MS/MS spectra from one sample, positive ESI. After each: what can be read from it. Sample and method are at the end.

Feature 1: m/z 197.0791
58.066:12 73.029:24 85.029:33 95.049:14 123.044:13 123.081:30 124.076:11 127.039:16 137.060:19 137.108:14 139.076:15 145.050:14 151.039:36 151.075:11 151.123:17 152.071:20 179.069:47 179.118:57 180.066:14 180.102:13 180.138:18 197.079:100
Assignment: Neutral losses: H2O to 179.069. Low-mass fragments fit 152.071 C8H10NO2+, 127.039 C6H7O3+, 124.076 C7H10NO+, 123.081 C8H11O+, 123.044 C7H7O2+, 95.049 C6H7O+, 85.029 C4H5O2+, 73.029 C3H5O2+, 58.066 C3H8N+. Observed at 52 s.

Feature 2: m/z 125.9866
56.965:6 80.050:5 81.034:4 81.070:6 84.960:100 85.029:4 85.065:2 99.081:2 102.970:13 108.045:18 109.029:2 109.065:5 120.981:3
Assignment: Probably not a sample metabolite as such: calcium adduct ion, CaC3H4NO2+. Confidence 0.65. Observed at 45 s.

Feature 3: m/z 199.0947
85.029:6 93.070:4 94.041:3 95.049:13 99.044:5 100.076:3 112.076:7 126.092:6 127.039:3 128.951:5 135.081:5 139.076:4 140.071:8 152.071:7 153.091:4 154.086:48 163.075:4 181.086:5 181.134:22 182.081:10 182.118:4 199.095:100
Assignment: The ion is C8H16NaO4+. Another ion of the same compound would help confirm this. Observed at 44 s.

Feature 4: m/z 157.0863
55.018:5[C3H3O+] 55.935:2 87.044:4[C4H7O2+] 94.041:5 97.065:100[C6H9O+] 98.068:7 106.992:5 111.081:15[C7H11O+] 112.076:14 125.003:4 128.951:4 139.076:16[C8H11O2+] 140.079:2 157.086:11[C8H13O3+ (precursor)]
Assignment: Ion C8H13O3+, likely [M+H]+ of C8H12O3; structure open. Confidence 0.86. Observed at 52 s.
Structure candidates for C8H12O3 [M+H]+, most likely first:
- 6-(2-oxopropyl)oxan-2-one, CC(=O)CC1CCCC(=O)O1, p=14%
- 5-butanoyloxolan-2-one, CCCC(=O)C1CCC(=O)O1, p=8%
- 3-(3-oxobutyl)oxolan-2-one, CC(=O)CCC1CCOC1=O, p=4%
- none of these, p=74%

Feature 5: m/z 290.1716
70.065:14[C4H8N+] 72.045:33[C3H6NO+] 74.060:41[C3H8NO+] 86.060:69[C4H8NO+] 86.097:74[C5H12N+] 88.022:18 90.017:57 95.049:16[C6H7O+] 113.071:52[C5H9N2O+] 113.082:25 116.034:18[C4H6NO3+] 118.012:31 118.050:16[C4H8NO3+] 126.055:12[C6H8NO2+] 131.082:100[C5H11N2O2+] 132.066:24[C5H10NO3+] 132.102:55[C6H14NO2+] 138.055:36[C7H8NO2+] 159.077:71[C6H11N2O3+] 180.066:11[C9H10NO3+] 260.115:29 272.161:18[C12H22N3O4+]
Assignment: Best ion formula, uncertain: C12H24N3O5+. Confidence 0.85. Observed at 47 s.
Structure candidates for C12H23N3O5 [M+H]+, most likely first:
- Thr-Gly-Ile, CCC(C)C(NC(=O)CNC(=O)C(N)C(C)O)C(=O)O, p=5%
- Thr-Gly-Leu, CC(C)CC(NC(=O)CNC(=O)C(N)C(C)O)C(=O)O, p=5%
- Gly-Thr-Leu, CC(C)CC(NC(=O)C(NC(=O)CN)C(C)O)C(=O)O, p=4%
- none of these, p=86%

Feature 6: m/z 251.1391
70.065:3[C4H8N+] 72.081:6[C4H10N+] 89.060:1 97.065:3[C6H9O+] 112.076:2[C6H10NO+] 113.082:3 137.046:12 159.092:2[C10H11N2+] 160.100:2[C10H12N2+•] 173.108:10[C11H13N2+] 174.111:1 187.124:3[C12H15N2+] 189.102:1[C11H13N2O+] 198.113:2[C10H16NO3+] 203.118:3[C12H15N2O+] 215.118:6[C13H15N2O+] 216.123:2 233.115:2 233.129:14[C13H17N2O2+] 234.098:1 234.132:2 251.139:100[C13H19N2O3+ (precursor)]
Assignment: Ion C13H19N2O3+, likely [M+H]+ of C13H18N2O3; structure open. Confidence 0.84. Observed at 46 s.

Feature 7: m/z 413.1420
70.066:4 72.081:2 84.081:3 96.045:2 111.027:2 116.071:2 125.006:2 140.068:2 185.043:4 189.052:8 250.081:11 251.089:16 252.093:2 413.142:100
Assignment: Neutral losses: C6H10O5 to 251.089. Low-mass fragments fit 116.071 C5H10NO2+, 96.045 C5H6NO+, 84.081 C5H10N+, 72.081 C4H10N+, 70.066 C4H8N+. Often a marker: 84.081 (lysine or pipecolate immonium), 70.066 (proline immonium); isomers are possible. Observed at 51 s.

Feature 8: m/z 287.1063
72.045:39[C3H6NO+] 88.022:100[C3H6NS+] 89.025:3 95.049:17[C6H7O+] 101.071:6[C4H9N2O+] 116.017:55[C4H6NOS+] 116.034:22[C4H6NO3+] 125.006:5[C6H5OS+] 125.024:3 127.021:14[C6H7OS+] 134.027:3 160.006:8[C5H6NO3S+] 170.064:18[C8H12NOS+] 180.048:2 198.059:11[C9H12NO2S+] 215.122:7[C10H19N2OS+] 242.048:16[C10H12NO4S+] 287.106:6[C12H19N2O4S+ (precursor)]
Assignment: Ion C12H19N2O4S+, likely [M+H]+ of C12H18N2O4S; structure open. Confidence 0.83. Observed at 48 s.
Structure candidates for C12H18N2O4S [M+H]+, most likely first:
- CN(C)Cc1ccc(CSCCNC(=O)C(=O)O)o1 (in silico), p=22%
- none of these, p=78%

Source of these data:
Organism or sample type: Homo sapiens
Instrument: Q Exactive
Study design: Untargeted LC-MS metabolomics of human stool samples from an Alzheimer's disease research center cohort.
Material: stool
Project: U19 Stanford ADRC Samples
Repository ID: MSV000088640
